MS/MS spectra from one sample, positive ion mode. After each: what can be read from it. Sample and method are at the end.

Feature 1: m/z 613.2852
strong (>30%): 126.022 [C2H8NO3S+] 337.253 462.269 [C22H40NO9+] 480.279 [C22H42NO10+] 498.290 [C23H48NO6S2+]
medium (5-30%): 157.102 [C12H13+] 159.117 [C12H15+] 185.133 [C14H17+] 199.149 [C15H19+] 208.065 [C7H14NO4S+] 209.133 227.144 [C16H19O+] 319.243 516.300 [C26H46NO7S+ loss of H3NO3S]
Annotation: Tentatively 3-Sulfocholyltaurine, CC(CCC(=O)NCCS(=O)(=O)O)C1CCC2C3C(O)CC4CC(OS(=O)(=O)O)CCC4(C)C3CC(O)C12C or a related isomer (C26H45NO10S2, [M+NH4]+). Eluted at 6.6 min.
Structure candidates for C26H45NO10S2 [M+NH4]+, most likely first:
- 3-Sulfocholyltaurine, CC(CCC(=O)NCCS(=O)(=O)O)C1CCC2C3C(O)CC4CC(OS(=O)(=O)O)CCC4(C)C3CC(O)C12C: 0.26
- CC(CCC(=O)NCCS(=O)(=O)O)C1CCC2C3C(OS(=O)(=O)O)CC4CC(O)CCC4(C)C3CC(O)C12C: 0.16
- none of these: 0.58

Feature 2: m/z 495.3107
strong (>30%): 98.985 [H4O4P+] 155.011 [C3H8O5P+]
medium (5-30%): 55.055 [C4H7+] 57.034 [C3H5O+] 67.055 [C5H7+] 69.070 [C5H9+] 70.065 81.070 [C6H9+] 83.086 [C6H11+] 93.070 [C7H9+] 95.086 [C7H11+] 109.102 [C8H13+] 173.021 [C3H10O6P+] 229.047 [C6H14O7P+]
Annotation: Likely formula C24H47O8P ([M+H]+, ion C24H48O8P+). Eluted at 6.7 min.

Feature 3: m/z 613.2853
strong (>30%): 126.022 [C2H8NO3S+] 337.254 462.269 [C22H40NO9+] 480.279 498.290
medium (5-30%): 107.086 [C8H11+] 159.117 [C12H15+] 199.149 [C15H19+] 208.065 [C7H14NO4S+] 209.133 213.164 [C16H21+] 227.144 [C16H19O+] 319.243 516.300 [C26H46NO7S+ loss of H3NO3S]
Annotation: Tentatively 3-Sulfocholyltaurine, CC(CCC(=O)NCCS(=O)(=O)O)C1CCC2C3C(O)CC4CC(OS(=O)(=O)O)CCC4(C)C3CC(O)C12C or a related isomer (C26H45NO10S2, [M+NH4]+). Class: Steroids and steroid derivatives. Eluted at 6.7 min.
Structure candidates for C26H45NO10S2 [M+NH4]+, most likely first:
- 3-Sulfocholyltaurine, CC(CCC(=O)NCCS(=O)(=O)O)C1CCC2C3C(O)CC4CC(OS(=O)(=O)O)CCC4(C)C3CC(O)C12C: 0.26
- CC(CCC(=O)NCCS(=O)(=O)O)C1CCC2C3C(OS(=O)(=O)O)CC4CC(O)CCC4(C)C3CC(O)C12C: 0.16
- none of these: 0.58

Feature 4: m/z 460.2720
strong (>30%): 119.086 [C9H11+]
medium (5-30%): 107.086 [C8H11+] 135.081 [C9H11O+]
weak (<5%): 67.055 69.034 81.070 [C6H9+] 85.029 [C4H5O2+] 91.054 [C7H7+] 93.070 95.086 105.071 129.055 281.140 [C15H21O5+] 415.210 [C24H31O6+ loss of C2H7N]
Annotation: Tentative composition C26H38NO6+. A better scan would help confirm this. Eluted at 6.7 min.

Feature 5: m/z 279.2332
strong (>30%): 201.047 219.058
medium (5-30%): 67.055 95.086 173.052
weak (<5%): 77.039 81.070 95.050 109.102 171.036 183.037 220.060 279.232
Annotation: Composition C18H31O2+; not identified further. A better scan would help confirm this. Eluted at 6.7 min.

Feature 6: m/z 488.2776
strong (>30%): 70.066 [C4H8N+] 86.097 [C5H12N+] 116.071 [C5H10NO2+]
medium (5-30%): 69.070 [C5H9+] 84.081 [C5H10N+] 91.055 [C7H7+]
weak (<5%): 67.055 [C5H7+] 81.070 [C6H9+] 85.029 95.086 123.948 221.180 306.876 463.990
Annotation: Likely formula C26H37N3O6 ([M+H]+, ion C26H38N3O6+). Eluted at 6.7 min.
Structure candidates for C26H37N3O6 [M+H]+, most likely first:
- CCC(C)C(NC(=O)C(=O)Cc1ccccc1)C(=O)NC(C(=O)N1CCCC1C(=O)O)C(C)CC (in silico): 0.09
- CCC(C)C(NC(=O)C(CC(C)C)NC(=O)C(=O)Cc1ccccc1)C(=O)N1CCCC1C(=O)O (in silico): 0.03
- none of these: 0.88

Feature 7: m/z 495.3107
strong (>30%): 98.985 [H4O4P+] 155.011 [C3H8O5P+]
medium (5-30%): 55.055 [C4H7+] 57.034 [C3H5O+] 57.071 [C4H9+] 67.055 [C5H7+] 69.070 [C5H9+] 81.070 [C6H9+] 83.086 [C6H11+] 95.086 [C7H11+] 109.102 [C8H13+] 173.022 [C3H10O6P+] 229.048 [C6H14O7P+] 341.305 [C21H41O3+]
Annotation: Likely formula C24H47O8P ([M+H]+, ion C24H48O8P+). Eluted at 6.8 min.

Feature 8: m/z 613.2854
strong (>30%): 126.023 [C2H8NO3S+] 337.254 462.269 480.279 498.290 [C23H48NO6S2+]
medium (5-30%): 145.102 [C11H13+] 157.102 [C12H13+] 159.118 [C12H15+] 199.149 [C15H19+] 208.064 [C7H14NO4S+] 209.133 227.144 [C16H19O+] 319.243 516.300 [C26H46NO7S+ loss of H3NO3S]
Annotation: Tentatively 3-Sulfocholyltaurine, CC(CCC(=O)NCCS(=O)(=O)O)C1CCC2C3C(O)CC4CC(OS(=O)(=O)O)CCC4(C)C3CC(O)C12C or a related isomer (C26H45NO10S2, [M+NH4]+). Eluted at 6.8 min.
Structure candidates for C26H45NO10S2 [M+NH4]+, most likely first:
- 3-Sulfocholyltaurine, CC(CCC(=O)NCCS(=O)(=O)O)C1CCC2C3C(O)CC4CC(OS(=O)(=O)O)CCC4(C)C3CC(O)C12C: 0.26
- CC(CCC(=O)NCCS(=O)(=O)O)C1CCC2C3C(OS(=O)(=O)O)CC4CC(O)CCC4(C)C3CC(O)C12C: 0.16
- none of these: 0.58

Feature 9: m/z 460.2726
strong (>30%): 119.086 [C9H11+]
medium (5-30%): 70.065 91.055 [C7H7+] 107.086 [C8H11+] 116.071 135.081 [C9H11O+] 183.138 [C11H19O2+] 415.212 [C24H31O6+ loss of C2H7N]
weak (<5%): 69.034 [C4H5O+] 81.070 [C6H9+] 83.049 84.081 85.029 281.139
Annotation: Tentative composition C26H38NO6+. A better scan would help confirm this. Eluted at 6.8 min.

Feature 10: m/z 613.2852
strong (>30%): 126.022 [C2H8NO3S+] 462.269 [C22H40NO9+] 480.279 [C22H42NO10+] 498.290 [C23H48NO6S2+]
medium (5-30%): 145.102 [C11H13+] 159.117 [C12H15+] 185.133 [C14H17+] 199.149 [C15H19+] 208.064 [C7H14NO4S+] 209.133 227.144 [C16H19O+] 319.244 337.254 516.302 [C26H46NO7S+ loss of H3NO3S]
Annotation: Tentatively 3-Sulfocholyltaurine, CC(CCC(=O)NCCS(=O)(=O)O)C1CCC2C3C(O)CC4CC(OS(=O)(=O)O)CCC4(C)C3CC(O)C12C or a related isomer (C26H45NO10S2, [M+NH4]+). Class: Steroids and steroid derivatives. Eluted at 6.8 min.
Structure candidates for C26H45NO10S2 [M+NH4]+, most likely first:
- 3-Sulfocholyltaurine, CC(CCC(=O)NCCS(=O)(=O)O)C1CCC2C3C(O)CC4CC(OS(=O)(=O)O)CCC4(C)C3CC(O)C12C: 0.26
- CC(CCC(=O)NCCS(=O)(=O)O)C1CCC2C3C(OS(=O)(=O)O)CC4CC(O)CCC4(C)C3CC(O)C12C: 0.16
- none of these: 0.58

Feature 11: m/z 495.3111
strong (>30%): 98.985 [H4O4P+] 155.011 [C3H8O5P+]
medium (5-30%): 57.034 [C3H5O+] 57.070 [C4H9+] 67.055 [C5H7+] 81.070 [C6H9+] 83.086 [C6H11+] 95.086 [C7H11+] 97.102 [C7H13+] 109.102 [C8H13+] 173.022 [C3H10O6P+] 229.048 [C6H14O7P+] 341.307 [C21H41O3+]
weak (<5%): 55.055 [C4H7+]
Annotation: Likely formula C24H47O8P ([M+H]+, ion C24H48O8P+). Eluted at 6.8 min.

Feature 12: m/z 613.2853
strong (>30%): 126.023 [C2H8NO3S+] 337.254 462.269 [C22H40NO9+] 480.279 [C22H42NO10+] 498.290 [C23H48NO6S2+]
medium (5-30%): 119.086 [C9H11+] 157.102 [C12H13+] 159.117 [C12H15+] 199.149 [C15H19+] 208.065 [C7H14NO4S+] 209.133 227.144 [C16H19O+] 319.243 516.300 [C26H46NO7S+ loss of H3NO3S]
Annotation: Tentatively 3-Sulfocholyltaurine, CC(CCC(=O)NCCS(=O)(=O)O)C1CCC2C3C(O)CC4CC(OS(=O)(=O)O)CCC4(C)C3CC(O)C12C or a related isomer (C26H45NO10S2, [M+NH4]+). Class: Steroids and steroid derivatives. Eluted at 6.9 min.
Structure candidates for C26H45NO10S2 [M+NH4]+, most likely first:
- 3-Sulfocholyltaurine, CC(CCC(=O)NCCS(=O)(=O)O)C1CCC2C3C(O)CC4CC(OS(=O)(=O)O)CCC4(C)C3CC(O)C12C: 0.26
- CC(CCC(=O)NCCS(=O)(=O)O)C1CCC2C3C(OS(=O)(=O)O)CC4CC(O)CCC4(C)C3CC(O)C12C: 0.16
- none of these: 0.58

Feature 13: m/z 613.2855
strong (>30%): 126.022 [C2H8NO3S+] 337.253 462.269 [C22H40NO9+] 480.279 [C22H42NO10+] 498.290 [C23H48NO6S2+]
medium (5-30%): 107.086 [C8H11+] 157.102 [C12H13+] 159.118 [C12H15+] 199.148 [C15H19+] 208.065 [C7H14NO4S+] 209.133 227.144 [C16H19O+] 319.243 516.301 [C26H46NO7S+ loss of H3NO3S]
Annotation: Tentatively 3-Sulfocholyltaurine, CC(CCC(=O)NCCS(=O)(=O)O)C1CCC2C3C(O)CC4CC(OS(=O)(=O)O)CCC4(C)C3CC(O)C12C or a related isomer (C26H45NO10S2, [M+NH4]+). Eluted at 6.9 min.
Structure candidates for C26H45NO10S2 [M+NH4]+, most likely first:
- 3-Sulfocholyltaurine, CC(CCC(=O)NCCS(=O)(=O)O)C1CCC2C3C(O)CC4CC(OS(=O)(=O)O)CCC4(C)C3CC(O)C12C: 0.26
- CC(CCC(=O)NCCS(=O)(=O)O)C1CCC2C3C(OS(=O)(=O)O)CC4CC(O)CCC4(C)C3CC(O)C12C: 0.16
- none of these: 0.58

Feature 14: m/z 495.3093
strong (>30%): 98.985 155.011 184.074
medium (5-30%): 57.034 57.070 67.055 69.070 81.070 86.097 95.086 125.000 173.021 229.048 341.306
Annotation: Fragments with one fitting formula: 95.086 C7H11+, 86.097 C5H12N+, 81.070 C6H9+, 69.070 C5H9+, 67.055 C5H7+, 57.070 C4H9+, 57.034 C3H5O+. Formula: undetermined. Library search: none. Eluted at 7.0 min.

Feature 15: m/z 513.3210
strong (>30%): 57.070 [C4H9+] 341.306 [C21H41O3+]
medium (5-30%): 55.055 [C4H7+] 57.034 [C3H5O+] 69.070 [C5H9+] 71.086 [C5H11+] 81.070 [C6H9+] 84.081 85.101 [C6H13+] 95.086 [C7H11+] 97.101 [C7H13+] 98.985 [H4O4P+] 109.102 [C8H13+] 155.011 [C3H8O5P+]
Annotation: Tentatively the lipid LPG 18:0 (C24H49O9P, [M+H]+). Eluted at 7.0 min.

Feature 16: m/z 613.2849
strong (>30%): 126.023 [C2H8NO3S+] 337.254 462.269 [C22H40NO9+] 480.280 498.291 [C23H48NO6S2+]
medium (5-30%): 81.070 [C6H9+] 159.117 [C12H15+] 185.133 [C14H17+] 199.149 [C15H19+] 208.064 [C7H14NO4S+] 209.133 227.144 [C16H19O+] 319.243 516.301 [C26H46NO7S+ loss of H3NO3S]
Annotation: Tentatively 3-Sulfocholyltaurine, CC(CCC(=O)NCCS(=O)(=O)O)C1CCC2C3C(O)CC4CC(OS(=O)(=O)O)CCC4(C)C3CC(O)C12C or a related isomer (C26H45NO10S2, [M+NH4]+). Eluted at 7.0 min.
Structure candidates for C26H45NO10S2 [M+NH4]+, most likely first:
- 3-Sulfocholyltaurine, CC(CCC(=O)NCCS(=O)(=O)O)C1CCC2C3C(O)CC4CC(OS(=O)(=O)O)CCC4(C)C3CC(O)C12C: 0.26
- CC(CCC(=O)NCCS(=O)(=O)O)C1CCC2C3C(OS(=O)(=O)O)CC4CC(O)CCC4(C)C3CC(O)C12C: 0.16
- none of these: 0.58

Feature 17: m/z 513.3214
strong (>30%): 341.306 [C21H41O3+]
medium (5-30%): 57.034 [C3H5O+] 57.070 [C4H9+] 67.055 [C5H7+] 71.086 [C5H11+] 81.070 [C6H9+] 83.086 [C6H11+] 84.081 85.102 [C6H13+] 95.086 [C7H11+] 98.985 [H4O4P+] 155.011 [C3H8O5P+] 170.155 477.299 [C24H46O7P+ loss of 2 H2O]
Annotation: Tentatively the lipid LPG 18:0 (C24H49O9P, [M+H]+). Eluted at 7.0 min.

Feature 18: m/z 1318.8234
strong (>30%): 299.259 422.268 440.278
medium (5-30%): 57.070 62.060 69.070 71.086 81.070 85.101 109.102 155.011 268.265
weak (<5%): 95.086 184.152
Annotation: Fragments with one fitting formula: 109.102 C8H13+, 85.101 C6H13+, 81.070 C6H9+, 71.086 C5H11+, 69.070 C5H9+, 62.060 C2H8NO+, 57.070 C4H9+. Formula: undetermined. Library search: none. Eluted at 7.0 min.

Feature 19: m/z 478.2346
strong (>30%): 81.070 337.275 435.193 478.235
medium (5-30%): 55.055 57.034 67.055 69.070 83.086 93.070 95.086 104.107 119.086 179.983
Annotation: Fragments with one fitting formula: 119.086 C9H11+, 104.107 C5H14NO+, 95.086 C7H11+, 93.070 C7H9+, 83.086 C6H11+, 81.070 C6H9+, 69.070 C5H9+, 67.055 C5H7+, 57.034 C3H5O+, 55.055 C4H7+. Formula: undetermined. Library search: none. Eluted at 7.0 min.

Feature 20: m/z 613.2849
strong (>30%): 126.022 [C2H8NO3S+] 337.254 462.269 [C22H40NO9+] 480.280 498.290 [C23H48NO6S2+]
medium (5-30%): 81.070 [C6H9+] 157.102 [C12H13+] 159.117 [C12H15+] 199.149 [C15H19+] 208.065 [C7H14NO4S+] 209.134 227.144 [C16H19O+] 319.243 516.300 [C26H46NO7S+ loss of H3NO3S]
Annotation: Tentatively 3-Sulfocholyltaurine, CC(CCC(=O)NCCS(=O)(=O)O)C1CCC2C3C(O)CC4CC(OS(=O)(=O)O)CCC4(C)C3CC(O)C12C or a related isomer (C26H45NO10S2, [M+NH4]+). Eluted at 7.1 min.
Structure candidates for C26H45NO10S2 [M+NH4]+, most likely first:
- 3-Sulfocholyltaurine, CC(CCC(=O)NCCS(=O)(=O)O)C1CCC2C3C(O)CC4CC(OS(=O)(=O)O)CCC4(C)C3CC(O)C12C: 0.26
- CC(CCC(=O)NCCS(=O)(=O)O)C1CCC2C3C(OS(=O)(=O)O)CC4CC(O)CCC4(C)C3CC(O)C12C: 0.16
- none of these: 0.58

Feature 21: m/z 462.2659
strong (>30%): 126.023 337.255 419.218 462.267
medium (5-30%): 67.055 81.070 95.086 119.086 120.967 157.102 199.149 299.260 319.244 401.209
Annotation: Fragments with one fitting formula: 157.102 C12H13+, 119.086 C9H11+, 95.086 C7H11+, 81.070 C6H9+, 67.055 C5H7+. Formula: undetermined. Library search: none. Eluted at 7.1 min.

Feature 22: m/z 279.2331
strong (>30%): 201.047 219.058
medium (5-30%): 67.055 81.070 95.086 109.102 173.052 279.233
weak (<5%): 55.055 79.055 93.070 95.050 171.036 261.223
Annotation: Composition C18H31O2+; not identified further. Eluted at 7.1 min.

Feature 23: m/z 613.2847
strong (>30%): 126.023 [C2H8NO3S+] 337.253 462.269 [C22H40NO9+] 480.280 498.290 [C23H48NO6S2+]
medium (5-30%): 145.102 [C11H13+] 159.117 [C12H15+] 199.149 [C15H19+] 208.064 [C7H14NO4S+] 209.134 213.165 [C16H21+] 227.144 [C16H19O+] 319.243 516.302 [C26H46NO7S+ loss of H3NO3S]
Annotation: Tentatively 3-Sulfocholyltaurine, CC(CCC(=O)NCCS(=O)(=O)O)C1CCC2C3C(O)CC4CC(OS(=O)(=O)O)CCC4(C)C3CC(O)C12C or a related isomer (C26H45NO10S2, [M+NH4]+). Class: Steroids and steroid derivatives. Eluted at 7.1 min.
Structure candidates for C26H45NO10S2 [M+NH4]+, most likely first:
- 3-Sulfocholyltaurine, CC(CCC(=O)NCCS(=O)(=O)O)C1CCC2C3C(O)CC4CC(OS(=O)(=O)O)CCC4(C)C3CC(O)C12C: 0.26
- CC(CCC(=O)NCCS(=O)(=O)O)C1CCC2C3C(OS(=O)(=O)O)CC4CC(O)CCC4(C)C3CC(O)C12C: 0.16
- none of these: 0.58

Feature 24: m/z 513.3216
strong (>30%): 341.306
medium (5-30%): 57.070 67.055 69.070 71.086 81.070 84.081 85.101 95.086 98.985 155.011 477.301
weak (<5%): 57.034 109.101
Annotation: Fragments with one fitting formula: 95.086 C7H11+, 85.101 C6H13+, 84.081 C5H10N+, 81.070 C6H9+, 71.086 C5H11+, 69.070 C5H9+, 67.055 C5H7+, 57.070 C4H9+. Formula: undetermined. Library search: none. Eluted at 7.2 min.

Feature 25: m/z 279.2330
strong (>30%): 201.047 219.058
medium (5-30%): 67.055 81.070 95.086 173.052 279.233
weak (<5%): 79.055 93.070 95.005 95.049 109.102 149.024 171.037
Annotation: Composition C18H31O2+; not identified further. A better scan would help confirm this. Eluted at 7.2 min.

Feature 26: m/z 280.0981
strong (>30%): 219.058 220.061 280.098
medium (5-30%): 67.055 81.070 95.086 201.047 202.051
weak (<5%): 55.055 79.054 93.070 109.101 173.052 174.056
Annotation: Losses from the precursor: C6H6 to 202.051. Fragments with one fitting formula: 95.086 C7H11+, 93.070 C7H9+, 81.070 C6H9+, 79.054 C6H7+, 67.055 C5H7+, 55.055 C4H7+. Formula: undetermined. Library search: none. Eluted at 7.2 min.

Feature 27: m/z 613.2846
strong (>30%): 126.023 [C2H8NO3S+] 337.253 462.269 [C22H40NO9+] 480.280 498.290
medium (5-30%): 107.086 [C8H11+] 157.102 [C12H13+] 159.117 [C12H15+] 199.149 [C15H19+] 208.065 [C7H14NO4S+] 209.133 227.144 [C16H19O+] 319.244 516.302 [C26H46NO7S+ loss of H3NO3S]
Annotation: Tentatively 3-Sulfocholyltaurine, CC(CCC(=O)NCCS(=O)(=O)O)C1CCC2C3C(O)CC4CC(OS(=O)(=O)O)CCC4(C)C3CC(O)C12C or a related isomer (C26H45NO10S2, [M+NH4]+). Eluted at 7.2 min.
Structure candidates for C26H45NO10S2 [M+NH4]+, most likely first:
- 3-Sulfocholyltaurine, CC(CCC(=O)NCCS(=O)(=O)O)C1CCC2C3C(O)CC4CC(OS(=O)(=O)O)CCC4(C)C3CC(O)C12C: 0.26
- CC(CCC(=O)NCCS(=O)(=O)O)C1CCC2C3C(OS(=O)(=O)O)CC4CC(O)CCC4(C)C3CC(O)C12C: 0.16
- none of these: 0.58

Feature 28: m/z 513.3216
strong (>30%): 341.306 [C21H41O3+]
medium (5-30%): 57.034 [C3H5O+] 57.070 [C4H9+] 69.070 [C5H9+] 71.086 [C5H11+] 81.070 [C6H9+] 84.081 85.101 [C6H13+] 95.086 [C7H11+] 98.985 [H4O4P+] 155.011 [C3H8O5P+] 477.298 [C24H46O7P+ loss of 2 H2O]
weak (<5%): 67.055 [C5H7+] 109.102 [C8H13+]
Annotation: Tentatively the lipid LPG 18:0 (C24H49O9P, [M+H]+). A better scan would help confirm this. Eluted at 7.2 min.

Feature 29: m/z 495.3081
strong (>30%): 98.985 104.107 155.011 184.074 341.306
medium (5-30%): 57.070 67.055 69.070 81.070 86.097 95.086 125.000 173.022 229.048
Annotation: Fragments with one fitting formula: 104.107 C5H14NO+, 95.086 C7H11+, 86.097 C5H12N+, 81.070 C6H9+, 69.070 C5H9+, 67.055 C5H7+, 57.070 C4H9+. Formula: undetermined. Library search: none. Eluted at 7.2 min.

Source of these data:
Species: Mus musculus
Instrument: Q Exactive
Strain: C57BL/6J
Method: Q Exactive
Material: feces
Project: Hyperglycemic Gut Antibiotic Resilience
